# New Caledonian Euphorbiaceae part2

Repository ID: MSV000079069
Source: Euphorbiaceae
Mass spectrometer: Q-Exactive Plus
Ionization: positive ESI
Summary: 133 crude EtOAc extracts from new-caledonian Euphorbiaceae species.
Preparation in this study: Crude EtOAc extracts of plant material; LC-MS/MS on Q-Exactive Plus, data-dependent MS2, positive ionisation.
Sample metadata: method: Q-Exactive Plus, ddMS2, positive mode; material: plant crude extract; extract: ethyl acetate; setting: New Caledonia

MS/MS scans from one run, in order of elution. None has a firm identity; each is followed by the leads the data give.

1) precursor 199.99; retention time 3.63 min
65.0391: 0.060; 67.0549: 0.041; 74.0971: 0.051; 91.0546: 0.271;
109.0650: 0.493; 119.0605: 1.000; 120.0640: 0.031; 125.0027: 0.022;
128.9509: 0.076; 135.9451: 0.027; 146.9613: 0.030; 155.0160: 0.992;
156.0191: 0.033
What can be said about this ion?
Reads as iron adduct ion (FeC4H13O3Cl+). This scan alone may not settle the call. Confidence 0.92.

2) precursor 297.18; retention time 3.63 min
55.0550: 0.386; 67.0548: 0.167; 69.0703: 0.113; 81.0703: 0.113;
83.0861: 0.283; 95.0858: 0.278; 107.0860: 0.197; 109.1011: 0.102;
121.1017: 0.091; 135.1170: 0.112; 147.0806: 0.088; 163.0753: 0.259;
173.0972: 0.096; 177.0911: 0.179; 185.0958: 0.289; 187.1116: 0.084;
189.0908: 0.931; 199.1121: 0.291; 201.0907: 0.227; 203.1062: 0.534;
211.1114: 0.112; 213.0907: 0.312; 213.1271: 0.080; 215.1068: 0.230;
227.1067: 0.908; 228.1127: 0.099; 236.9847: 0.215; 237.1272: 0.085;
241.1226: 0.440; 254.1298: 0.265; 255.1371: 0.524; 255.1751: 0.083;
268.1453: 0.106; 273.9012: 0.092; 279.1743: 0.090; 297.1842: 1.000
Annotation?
Reads as calcium adduct ion (CaC15H31NS+). Confidence 0.53.

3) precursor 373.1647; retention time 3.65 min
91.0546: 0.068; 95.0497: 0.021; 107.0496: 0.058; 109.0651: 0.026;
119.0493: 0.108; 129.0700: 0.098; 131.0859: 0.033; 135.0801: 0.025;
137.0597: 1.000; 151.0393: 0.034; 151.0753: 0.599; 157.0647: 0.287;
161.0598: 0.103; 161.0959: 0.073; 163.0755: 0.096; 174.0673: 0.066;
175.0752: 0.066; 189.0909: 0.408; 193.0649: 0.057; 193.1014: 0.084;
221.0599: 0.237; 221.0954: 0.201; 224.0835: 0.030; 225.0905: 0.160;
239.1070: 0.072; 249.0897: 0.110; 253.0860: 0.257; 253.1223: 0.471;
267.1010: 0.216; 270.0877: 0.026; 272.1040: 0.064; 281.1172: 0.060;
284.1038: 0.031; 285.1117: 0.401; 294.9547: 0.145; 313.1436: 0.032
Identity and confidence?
Small ions: 161.0959 C11H13O+, 157.0647 C11H9O+, 129.0700 C10H9+, 107.0496 C7H7O+, 91.0546 C7H7+.

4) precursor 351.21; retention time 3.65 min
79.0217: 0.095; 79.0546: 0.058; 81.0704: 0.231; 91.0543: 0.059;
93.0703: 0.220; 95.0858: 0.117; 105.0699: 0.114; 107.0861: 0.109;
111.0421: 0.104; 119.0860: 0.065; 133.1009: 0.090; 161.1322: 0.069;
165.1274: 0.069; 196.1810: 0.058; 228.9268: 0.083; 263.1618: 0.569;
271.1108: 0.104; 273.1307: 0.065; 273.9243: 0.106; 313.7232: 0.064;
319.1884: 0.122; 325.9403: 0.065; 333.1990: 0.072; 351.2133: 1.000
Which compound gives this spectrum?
Small ions: 165.1274 C11H17O+, 119.0860 C9H11+, 107.0861 C8H11+, 105.0699 C8H9+, 95.0858 C7H11+, 93.0703 C7H9+, 91.0543 C7H7+, 81.0704 C6H9+, 79.0546 C6H7+.

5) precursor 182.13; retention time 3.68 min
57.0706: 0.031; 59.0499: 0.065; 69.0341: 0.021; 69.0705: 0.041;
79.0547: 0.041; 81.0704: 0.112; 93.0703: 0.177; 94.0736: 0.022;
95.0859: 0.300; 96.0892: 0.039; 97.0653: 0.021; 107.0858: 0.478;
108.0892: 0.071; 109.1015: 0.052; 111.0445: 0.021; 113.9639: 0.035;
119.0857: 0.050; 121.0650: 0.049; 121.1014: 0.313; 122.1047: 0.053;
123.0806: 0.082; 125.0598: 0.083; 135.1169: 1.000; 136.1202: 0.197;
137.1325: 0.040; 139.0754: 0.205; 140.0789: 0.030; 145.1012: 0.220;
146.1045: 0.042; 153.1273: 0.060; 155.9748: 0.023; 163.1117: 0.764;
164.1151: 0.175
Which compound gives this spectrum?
Small ions: 153.1273 C10H17O+, 135.1169 C10H15+, 125.0598 C7H9O2+, 123.0806 C8H11O+, 109.1015 C8H13+, 107.0858 C8H11+, 95.0859 C7H11+, 93.0703 C7H9+, 81.0704 C6H9+.

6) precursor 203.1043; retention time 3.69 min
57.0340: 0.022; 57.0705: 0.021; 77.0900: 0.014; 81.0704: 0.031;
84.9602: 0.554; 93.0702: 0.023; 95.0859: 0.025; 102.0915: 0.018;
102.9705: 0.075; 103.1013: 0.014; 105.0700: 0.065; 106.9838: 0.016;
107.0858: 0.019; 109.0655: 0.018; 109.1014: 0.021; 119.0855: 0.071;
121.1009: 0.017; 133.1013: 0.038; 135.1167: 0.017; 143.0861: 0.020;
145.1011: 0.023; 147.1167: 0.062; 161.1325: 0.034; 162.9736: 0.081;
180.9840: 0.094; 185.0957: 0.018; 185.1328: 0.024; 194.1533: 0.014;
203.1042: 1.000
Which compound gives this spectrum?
Small ions: 147.1167 C11H15+, 133.1013 C10H13+, 119.0855 C9H11+, 105.0700 C8H9+, 81.0704 C6H9+.

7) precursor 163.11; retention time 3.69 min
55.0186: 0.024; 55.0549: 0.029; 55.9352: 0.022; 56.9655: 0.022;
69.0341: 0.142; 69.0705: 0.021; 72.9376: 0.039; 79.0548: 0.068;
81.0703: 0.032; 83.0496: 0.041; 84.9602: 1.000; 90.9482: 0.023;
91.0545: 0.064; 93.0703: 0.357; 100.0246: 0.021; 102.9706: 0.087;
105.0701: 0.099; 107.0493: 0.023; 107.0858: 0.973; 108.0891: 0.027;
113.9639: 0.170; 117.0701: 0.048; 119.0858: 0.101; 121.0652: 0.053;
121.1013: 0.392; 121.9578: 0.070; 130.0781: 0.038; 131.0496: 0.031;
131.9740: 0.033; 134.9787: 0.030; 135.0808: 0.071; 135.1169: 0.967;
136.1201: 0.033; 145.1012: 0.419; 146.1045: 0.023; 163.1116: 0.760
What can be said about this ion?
Small ions: 145.1012 C11H13+, 135.1169 C10H15+, 119.0858 C9H11+, 107.0858 C8H11+, 105.0701 C8H9+, 93.0703 C7H9+, 91.0545 C7H7+, 69.0341 C4H5O+.

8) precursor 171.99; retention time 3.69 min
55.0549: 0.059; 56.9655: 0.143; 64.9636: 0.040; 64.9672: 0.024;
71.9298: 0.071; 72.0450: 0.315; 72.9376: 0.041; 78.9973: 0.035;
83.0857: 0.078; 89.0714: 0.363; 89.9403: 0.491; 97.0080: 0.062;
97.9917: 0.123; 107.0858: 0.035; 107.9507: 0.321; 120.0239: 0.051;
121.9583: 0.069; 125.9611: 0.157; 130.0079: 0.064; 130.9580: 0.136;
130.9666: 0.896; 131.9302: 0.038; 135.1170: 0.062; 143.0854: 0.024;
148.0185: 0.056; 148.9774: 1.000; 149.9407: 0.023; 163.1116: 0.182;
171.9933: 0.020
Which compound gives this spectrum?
Likely inorganic or metal-containing ion. Confidence 0.80.
